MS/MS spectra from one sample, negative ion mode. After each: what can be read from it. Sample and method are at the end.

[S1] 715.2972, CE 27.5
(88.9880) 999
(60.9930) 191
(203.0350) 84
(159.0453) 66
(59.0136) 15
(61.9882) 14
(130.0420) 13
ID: Ion formula probably C37H47O14-. Confidence 0.74.
Fragment ions: 60.9930 CHO3- | 88.9880 C2HO4- | 159.0453 C10H7O2- | 203.0350 C11H7O4-

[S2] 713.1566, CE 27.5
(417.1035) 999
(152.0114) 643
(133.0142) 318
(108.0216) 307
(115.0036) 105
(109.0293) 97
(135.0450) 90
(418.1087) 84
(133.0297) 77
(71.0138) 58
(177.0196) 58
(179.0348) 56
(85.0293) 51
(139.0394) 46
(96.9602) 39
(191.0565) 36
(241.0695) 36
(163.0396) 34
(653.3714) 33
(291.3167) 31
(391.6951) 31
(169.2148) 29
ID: Ion formula probably C30H33O20-. Confidence 0.61.
Fragment ions: 71.0138 C3H3O2- | 85.0293 C4H5O2- | 108.0216 C6H4O2-• | 109.0293 C6H5O2- | 115.0036 C4H3O4- | 133.0142 C4H5O5- | 133.0297 C8H5O2- | 135.0450 C8H7O2- | 139.0394 C7H7O3- | 152.0114 C7H4O4-• | 177.0196 C9H5O4- | 179.0348 C9H7O4- | 417.1035 C17H21O12-

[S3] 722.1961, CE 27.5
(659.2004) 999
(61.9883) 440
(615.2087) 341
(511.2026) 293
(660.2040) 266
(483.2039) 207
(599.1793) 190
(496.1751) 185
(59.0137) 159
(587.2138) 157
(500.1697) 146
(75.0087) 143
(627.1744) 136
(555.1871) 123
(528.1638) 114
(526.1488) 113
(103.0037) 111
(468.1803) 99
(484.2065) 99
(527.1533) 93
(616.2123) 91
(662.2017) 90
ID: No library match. Formula: undetermined. By mass alone: 103.0037 C3H3O4-, 75.0087 C2H3O3-, 59.0137 C2H3O2-.

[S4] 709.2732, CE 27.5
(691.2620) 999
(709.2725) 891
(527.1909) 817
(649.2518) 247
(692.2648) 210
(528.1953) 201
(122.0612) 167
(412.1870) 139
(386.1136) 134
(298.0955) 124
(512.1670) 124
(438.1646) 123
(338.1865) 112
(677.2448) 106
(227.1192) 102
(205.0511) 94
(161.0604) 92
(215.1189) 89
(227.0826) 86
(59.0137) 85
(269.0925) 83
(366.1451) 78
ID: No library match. Formula: undetermined. Precursor loses C2H4O2 to 649.2518. By mass alone: 122.0612 C7H8NO-, 59.0137 C2H3O2-.

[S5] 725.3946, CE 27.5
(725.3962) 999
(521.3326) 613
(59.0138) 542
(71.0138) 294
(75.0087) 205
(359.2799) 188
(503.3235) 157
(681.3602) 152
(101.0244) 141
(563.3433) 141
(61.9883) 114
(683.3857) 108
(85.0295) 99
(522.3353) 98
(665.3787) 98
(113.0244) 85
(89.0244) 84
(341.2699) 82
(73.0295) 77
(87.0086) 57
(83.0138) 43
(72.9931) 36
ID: Ion formula probably C34H61O16-. Confidence 0.63.
Fragment ions: 59.0138 C2H3O2- | 71.0138 C3H3O2- | 72.9931 C2HO3- | 73.0295 C3H5O2- | 75.0087 C2H3O3- | 83.0138 C4H3O2- | 85.0295 C4H5O2- | 87.0086 C3H3O3- | 89.0244 C3H5O3- | 101.0244 C4H5O3- | 113.0244 C5H5O3- | 341.2699 C20H37O4- | 359.2799 C20H39O5- | 503.3235 C26H47O9- | 521.3326 C26H49O10- | 563.3433 C28H51O11- | 665.3787 C32H57O14- | 683.3857 C32H59O15- | 725.3962 C34H61O16- precursor

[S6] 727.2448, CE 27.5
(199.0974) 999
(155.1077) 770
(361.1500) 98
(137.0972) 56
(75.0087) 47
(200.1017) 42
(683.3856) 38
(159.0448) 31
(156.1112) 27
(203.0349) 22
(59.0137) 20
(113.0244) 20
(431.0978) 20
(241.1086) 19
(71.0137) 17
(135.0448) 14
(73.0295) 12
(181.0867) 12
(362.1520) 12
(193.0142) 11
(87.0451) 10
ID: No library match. Formula: undetermined. By mass alone: 155.1077 C9H15O2-, 137.0972 C9H13O-.

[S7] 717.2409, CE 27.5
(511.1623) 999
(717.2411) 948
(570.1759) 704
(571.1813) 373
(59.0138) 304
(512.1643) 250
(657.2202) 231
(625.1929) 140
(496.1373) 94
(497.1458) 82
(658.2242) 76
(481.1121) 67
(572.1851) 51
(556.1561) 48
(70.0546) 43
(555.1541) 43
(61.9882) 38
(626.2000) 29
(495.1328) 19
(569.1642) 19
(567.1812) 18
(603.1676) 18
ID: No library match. Formula: undetermined. Precursor loses C2H4O2 to 657.2202. By mass alone: 59.0138 C2H3O2-.

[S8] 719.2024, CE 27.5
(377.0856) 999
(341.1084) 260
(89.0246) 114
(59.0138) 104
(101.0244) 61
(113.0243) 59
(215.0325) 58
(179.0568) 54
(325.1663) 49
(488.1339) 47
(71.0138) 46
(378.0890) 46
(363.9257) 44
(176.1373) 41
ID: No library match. Formula: undetermined. By mass alone: 113.0243 C5H5O3-, 101.0244 C4H5O3-, 89.0246 C3H5O3-, 59.0138 C2H3O2-.

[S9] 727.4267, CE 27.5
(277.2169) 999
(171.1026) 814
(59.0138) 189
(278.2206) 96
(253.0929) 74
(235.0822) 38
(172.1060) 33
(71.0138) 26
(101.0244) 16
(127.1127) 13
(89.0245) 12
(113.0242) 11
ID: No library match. Tentative formulas, best first: C38H63O13- (87% of fragment height). If C38H63O13-: assigned ions: 277.2169 C18H29O2-, 253.0929 C9H17O8-, 171.1026 C9H15O3-, 59.0138 C2H3O2-.

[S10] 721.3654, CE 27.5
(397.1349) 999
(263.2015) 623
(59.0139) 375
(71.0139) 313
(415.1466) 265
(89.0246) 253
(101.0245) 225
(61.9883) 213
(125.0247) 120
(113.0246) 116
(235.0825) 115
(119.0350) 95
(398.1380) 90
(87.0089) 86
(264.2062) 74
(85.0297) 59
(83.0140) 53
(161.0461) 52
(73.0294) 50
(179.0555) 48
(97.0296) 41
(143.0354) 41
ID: Ion formula probably C34H57O16-. Confidence 0.59.
Fragment ions: 59.0139 C2H3O2- | 71.0139 C3H3O2- | 73.0294 C3H5O2- | 83.0140 C4H3O2- | 85.0297 C4H5O2- | 87.0089 C3H3O3- | 89.0246 C3H5O3- | 97.0296 C5H5O2- | 101.0245 C4H5O3- | 113.0246 C5H5O3- | 119.0350 C4H7O4- | 125.0247 C6H5O3- | 143.0354 C6H7O4- | 161.0461 C6H9O5- | 235.0825 C9H15O7- | 263.2015 C17H27O2- | 397.1349 C15H25O12- | 415.1466 C15H27O13-

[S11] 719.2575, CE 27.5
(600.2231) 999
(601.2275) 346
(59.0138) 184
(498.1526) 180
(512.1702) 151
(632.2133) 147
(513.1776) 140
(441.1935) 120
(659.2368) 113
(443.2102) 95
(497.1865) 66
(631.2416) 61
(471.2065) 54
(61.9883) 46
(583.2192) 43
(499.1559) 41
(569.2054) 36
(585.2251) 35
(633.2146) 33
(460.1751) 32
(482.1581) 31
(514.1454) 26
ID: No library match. Tentative formulas, best first: C36H39N4O12- (100% of fragment height). Precursor loses C2H4O2 to 659.2368. By mass alone: 59.0138 C2H3O2-.

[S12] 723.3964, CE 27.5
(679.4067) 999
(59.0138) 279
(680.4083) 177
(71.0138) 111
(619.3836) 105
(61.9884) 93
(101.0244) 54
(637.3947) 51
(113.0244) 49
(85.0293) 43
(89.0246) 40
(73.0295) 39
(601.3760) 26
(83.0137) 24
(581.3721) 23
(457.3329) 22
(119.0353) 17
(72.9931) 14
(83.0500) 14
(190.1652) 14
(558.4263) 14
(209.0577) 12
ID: Likely formula C38H60O13 ([M-H]-, ion C38H59O13-). Confidence 0.89.
Fragment ions: 59.0138 C2H3O2- | 71.0138 C3H3O2- | 85.0293 C4H5O2- | 89.0246 C3H5O3- | 101.0244 C4H5O3- | 113.0244 C5H5O3- | 679.4067 C37H59O11-

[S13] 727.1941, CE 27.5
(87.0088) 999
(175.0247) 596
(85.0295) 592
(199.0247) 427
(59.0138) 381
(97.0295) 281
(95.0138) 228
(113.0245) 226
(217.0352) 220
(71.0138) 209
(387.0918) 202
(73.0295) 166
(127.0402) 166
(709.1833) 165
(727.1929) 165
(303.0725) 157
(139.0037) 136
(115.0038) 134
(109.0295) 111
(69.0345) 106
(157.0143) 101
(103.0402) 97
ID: Likely formula C28H40O22 ([M-H]-, ion C28H39O22-). Confidence 0.75.
Fragment ions: 59.0138 C2H3O2- | 69.0345 C4H5O- | 71.0138 C3H3O2- | 73.0295 C3H5O2- | 85.0295 C4H5O2- | 87.0088 C3H3O3- | 95.0138 C5H3O2- | 97.0295 C5H5O2- | 103.0402 C4H7O3- | 109.0295 C6H5O2- | 113.0245 C5H5O3- | 115.0038 C4H3O4- | 127.0402 C6H7O3- | 157.0143 C6H5O5- | 175.0247 C6H7O6- | 199.0247 C8H7O6- | 217.0352 C8H9O7- | 303.0725 C12H15O9- | 709.1833 C28H37O21- | 727.1929 C28H39O22- precursor

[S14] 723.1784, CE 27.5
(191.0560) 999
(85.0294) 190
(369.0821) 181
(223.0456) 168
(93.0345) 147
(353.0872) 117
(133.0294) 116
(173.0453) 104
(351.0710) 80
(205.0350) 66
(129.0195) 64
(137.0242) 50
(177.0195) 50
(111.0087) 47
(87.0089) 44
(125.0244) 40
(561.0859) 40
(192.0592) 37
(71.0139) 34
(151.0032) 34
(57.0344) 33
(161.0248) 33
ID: [M-H]- of C32H36O19; a weak lead is O=C(C=Cc1ccc(OC(C(=O)OC2CC(O)(C(=O)O)CC(O)C2O)C(O)c2ccc(O)c(O)c2)c(O)c1)OC1CC(O)(C(=O)O)CC(O)C1O or something close to it. Confidence 0.51.
Fragment ions: 85.0294 C4H5O2- | 87.0089 C3H3O3- | 93.0345 C6H5O- | 111.0087 C5H3O3- | 125.0244 C6H5O3- | 129.0195 C5H5O4- | 133.0294 C8H5O2- | 137.0242 C7H5O3- | 173.0453 C7H9O5- | 177.0195 C9H5O4- | 191.0560 C7H11O6- | 205.0350 C7H9O7- | 223.0456 C7H11O8-
Ranked candidates for C32H36O19 [M-H]-: 0.24 O=C(C=Cc1ccc(OC(C(=O)OC2CC(O)(C(=O)O)CC(O)C2O)C(O)c2ccc(O)c(O)c2)c(O)c1)OC1CC(O)(C(=O)O)CC(O)C1O | 0.76 not listed

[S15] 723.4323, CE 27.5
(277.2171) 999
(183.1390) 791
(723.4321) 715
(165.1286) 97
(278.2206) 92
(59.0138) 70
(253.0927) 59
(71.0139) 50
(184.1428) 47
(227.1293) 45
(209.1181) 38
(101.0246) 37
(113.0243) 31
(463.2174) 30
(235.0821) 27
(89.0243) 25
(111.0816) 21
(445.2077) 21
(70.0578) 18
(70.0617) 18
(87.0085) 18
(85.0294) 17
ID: Ion formula probably C39H63O12-. Confidence 0.50.
Fragment ions: 59.0138 C2H3O2- | 71.0139 C3H3O2- | 165.1286 C11H17O- | 183.1390 C11H19O2- | 227.1293 C12H19O4- | 253.0927 C9H17O8- | 277.2171 C18H29O2- | 723.4321 C39H63O12- precursor

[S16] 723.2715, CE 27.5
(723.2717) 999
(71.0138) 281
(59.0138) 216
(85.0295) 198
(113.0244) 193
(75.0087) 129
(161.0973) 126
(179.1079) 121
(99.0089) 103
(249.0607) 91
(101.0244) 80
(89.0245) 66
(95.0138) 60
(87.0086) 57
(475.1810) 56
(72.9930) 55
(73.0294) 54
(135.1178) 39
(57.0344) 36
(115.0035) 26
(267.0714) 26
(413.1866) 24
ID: Ion formula probably C31H47O19-. Confidence 0.59.
Fragment ions: 57.0344 C3H5O- | 59.0138 C2H3O2- | 71.0138 C3H3O2- | 72.9930 C2HO3- | 73.0294 C3H5O2- | 75.0087 C2H3O3- | 85.0295 C4H5O2- | 87.0086 C3H3O3- | 89.0245 C3H5O3- | 95.0138 C5H3O2- | 99.0089 C4H3O3- | 101.0244 C4H5O3- | 113.0244 C5H5O3- | 115.0035 C4H3O4- | 135.1178 C10H15- | 161.0973 C11H13O- | 179.1079 C11H15O2- | 723.2717 C31H47O19- precursor

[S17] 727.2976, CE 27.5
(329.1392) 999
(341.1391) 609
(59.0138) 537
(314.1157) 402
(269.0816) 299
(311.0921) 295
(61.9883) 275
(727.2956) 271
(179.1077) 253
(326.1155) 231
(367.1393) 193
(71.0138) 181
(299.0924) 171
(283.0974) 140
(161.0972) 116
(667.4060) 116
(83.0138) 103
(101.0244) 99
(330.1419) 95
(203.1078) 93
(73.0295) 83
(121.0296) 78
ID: Ion formula probably C38H47O14-. Confidence 0.78.
Fragment ions: 59.0138 C2H3O2- | 71.0138 C3H3O2- | 73.0295 C3H5O2- | 83.0138 C4H3O2- | 101.0244 C4H5O3- | 121.0296 C7H5O2- | 161.0972 C11H13O- | 179.1077 C11H15O2- | 203.1078 C13H15O2- | 269.0816 C16H13O4- | 283.0974 C17H15O4- | 299.0924 C17H15O5- | 311.0921 C18H15O5- | 314.1157 C18H18O5-• | 329.1392 C19H21O5- | 341.1391 C20H21O5- | 367.1393 C18H23O8- | 727.2956 C38H47O14- precursor

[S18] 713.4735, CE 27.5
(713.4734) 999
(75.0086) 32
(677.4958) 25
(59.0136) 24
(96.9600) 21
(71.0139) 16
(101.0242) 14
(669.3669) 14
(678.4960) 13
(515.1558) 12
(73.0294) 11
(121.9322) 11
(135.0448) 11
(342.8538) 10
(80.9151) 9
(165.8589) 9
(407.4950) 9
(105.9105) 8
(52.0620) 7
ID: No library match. Formula: undetermined. By mass alone: 101.0242 C4H5O3-, 75.0086 C2H3O3-, 73.0294 C3H5O2-, 71.0139 C3H3O2-, 59.0136 C2H3O2-.

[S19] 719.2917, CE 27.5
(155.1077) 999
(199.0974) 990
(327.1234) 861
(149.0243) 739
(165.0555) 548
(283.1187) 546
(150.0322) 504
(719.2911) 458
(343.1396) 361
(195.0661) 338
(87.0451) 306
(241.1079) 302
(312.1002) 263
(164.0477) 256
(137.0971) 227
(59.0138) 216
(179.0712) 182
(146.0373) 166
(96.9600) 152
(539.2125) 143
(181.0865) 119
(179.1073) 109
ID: Ion formula probably C36H47O15-. Confidence 0.57.
Fragment ions: 59.0138 C2H3O2- | 87.0451 C4H7O2- | 137.0971 C9H13O- | 146.0373 C9H6O2-• | 149.0243 C8H5O3- | 150.0322 C8H6O3-• | 155.1077 C9H15O2- | 164.0477 C9H8O3-• | 165.0555 C9H9O3- | 179.0712 C10H11O3- | 179.1073 C11H15O2- | 181.0865 C10H13O3- | 195.0661 C10H11O4- | 199.0974 C10H15O4- | 241.1079 C12H17O5- | 283.1187 C14H19O6- | 312.1002 C18H16O5-• | 327.1234 C19H19O5- | 343.1396 C16H23O8- | 719.2911 C36H47O15- precursor

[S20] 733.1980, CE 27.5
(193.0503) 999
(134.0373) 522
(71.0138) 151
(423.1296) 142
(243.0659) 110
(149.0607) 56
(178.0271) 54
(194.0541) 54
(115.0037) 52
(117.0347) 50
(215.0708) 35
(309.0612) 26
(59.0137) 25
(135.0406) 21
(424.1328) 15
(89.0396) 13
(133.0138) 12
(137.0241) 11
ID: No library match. Formula: undetermined. By mass alone: 115.0037 C4H3O4-, 71.0138 C3H3O2-.

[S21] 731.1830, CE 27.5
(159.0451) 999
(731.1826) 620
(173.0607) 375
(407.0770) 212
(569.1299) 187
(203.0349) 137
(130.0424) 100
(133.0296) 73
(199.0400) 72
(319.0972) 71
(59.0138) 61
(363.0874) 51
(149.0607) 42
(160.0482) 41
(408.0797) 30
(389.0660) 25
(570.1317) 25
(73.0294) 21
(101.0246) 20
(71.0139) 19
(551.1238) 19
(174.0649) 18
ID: Likely formula C34H36O18 ([M-H]-, ion C34H35O18-). Confidence 0.74.
Fragment ions: 59.0138 C2H3O2- | 130.0424 C9H6O-• | 133.0296 C8H5O2- | 149.0607 C9H9O2- | 159.0451 C10H7O2- | 173.0607 C11H9O2- | 199.0400 C12H7O3- | 203.0349 C11H7O4- | 319.0972 C20H15O4- | 363.0874 C21H15O6- | 407.0770 C22H15O8- | 569.1299 C28H25O13- | 731.1826 C34H35O18- precursor

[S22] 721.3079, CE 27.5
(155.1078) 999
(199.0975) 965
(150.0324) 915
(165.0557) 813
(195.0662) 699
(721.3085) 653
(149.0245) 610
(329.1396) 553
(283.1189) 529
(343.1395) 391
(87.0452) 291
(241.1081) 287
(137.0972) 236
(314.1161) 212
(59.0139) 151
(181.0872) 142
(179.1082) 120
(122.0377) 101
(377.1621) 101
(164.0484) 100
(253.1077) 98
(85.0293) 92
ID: Ion formula probably C36H49O15-. Confidence 0.81.
Fragment ions: 59.0139 C2H3O2- | 85.0293 C4H5O2- | 87.0452 C4H7O2- | 122.0377 C7H6O2-• | 137.0972 C9H13O- | 149.0245 C8H5O3- | 150.0324 C8H6O3-• | 155.1078 C9H15O2- | 164.0484 C9H8O3-• | 165.0557 C9H9O3- | 179.1082 C11H15O2- | 181.0872 C10H13O3- | 195.0662 C10H11O4- | 199.0975 C10H15O4- | 241.1081 C12H17O5- | 253.1077 C13H17O5- | 283.1189 C14H19O6- | 314.1161 C18H18O5-• | 329.1396 C19H21O5- | 343.1395 C16H23O8- | 377.1621 C20H25O7- | 721.3085 C36H49O15- precursor

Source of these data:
Organism listed for the study: Ficus carica
Instrument: Q Exactive
Project: Reference metabolome of Ficus carica, several tissues, redundant spectra removed
